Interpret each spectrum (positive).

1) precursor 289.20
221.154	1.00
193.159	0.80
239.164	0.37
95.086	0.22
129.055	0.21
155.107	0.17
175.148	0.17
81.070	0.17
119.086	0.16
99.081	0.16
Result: Low-mass fragments fit 155.107 C9H15O2+, 129.055 C6H9O3+, 119.086 C9H11+, 95.086 C7H11+, 81.070 C6H9+. Retention 7.2 min.

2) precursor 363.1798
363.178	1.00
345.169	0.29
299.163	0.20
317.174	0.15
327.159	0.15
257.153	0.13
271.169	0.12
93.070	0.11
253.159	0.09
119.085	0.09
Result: Low-mass fragments fit 119.085 C9H11+, 93.070 C7H9+. Retention 7.2 min.

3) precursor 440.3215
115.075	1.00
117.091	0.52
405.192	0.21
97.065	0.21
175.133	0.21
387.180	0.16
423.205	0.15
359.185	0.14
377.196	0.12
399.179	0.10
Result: Low-mass fragments fit 117.091 C6H13O2+, 115.075 C6H11O2+, 97.065 C6H9O+. Retention 7.3 min.

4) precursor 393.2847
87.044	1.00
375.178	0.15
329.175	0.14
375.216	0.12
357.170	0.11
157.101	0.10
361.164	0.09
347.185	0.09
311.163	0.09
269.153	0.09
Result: Low-mass fragments fit 157.101 C12H13+, 87.044 C4H7O2+. Retention 7.3 min.

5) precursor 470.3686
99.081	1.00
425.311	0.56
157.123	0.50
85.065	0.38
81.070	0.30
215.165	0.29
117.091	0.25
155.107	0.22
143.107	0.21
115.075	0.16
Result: Low-mass fragments fit 157.123 C9H17O2+, 117.091 C6H13O2+, 99.081 C6H11O+, 85.065 C5H9O+, 81.070 C6H9+. Retention 7.3 min.

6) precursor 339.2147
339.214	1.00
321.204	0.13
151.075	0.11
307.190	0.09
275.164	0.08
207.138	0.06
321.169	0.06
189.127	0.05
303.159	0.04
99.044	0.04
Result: Low-mass fragments fit 99.044 C5H7O2+. Retention 7.4 min.

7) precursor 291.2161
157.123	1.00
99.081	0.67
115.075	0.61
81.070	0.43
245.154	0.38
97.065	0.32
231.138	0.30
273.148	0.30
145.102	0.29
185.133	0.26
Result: Low-mass fragments fit 157.123 C9H17O2+, 145.102 C11H13+, 115.075 C6H11O2+, 99.081 C6H11O+, 81.070 C6H9+. Retention 7.4 min.

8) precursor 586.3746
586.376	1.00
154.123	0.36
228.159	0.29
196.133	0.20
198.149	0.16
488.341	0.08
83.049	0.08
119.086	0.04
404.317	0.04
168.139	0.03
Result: Low-mass fragments fit 154.123 C9H16NO+, 119.086 C9H11+, 83.049 C5H7O+. Retention 7.4 min.

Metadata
Source given for the study: environmental samples
Mass spectrometer: Q Exactive
Extract: PPL solid phase extraction
Material: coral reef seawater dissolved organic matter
Setting: coral reef
Project: Coral Reef DOM - HRAMP
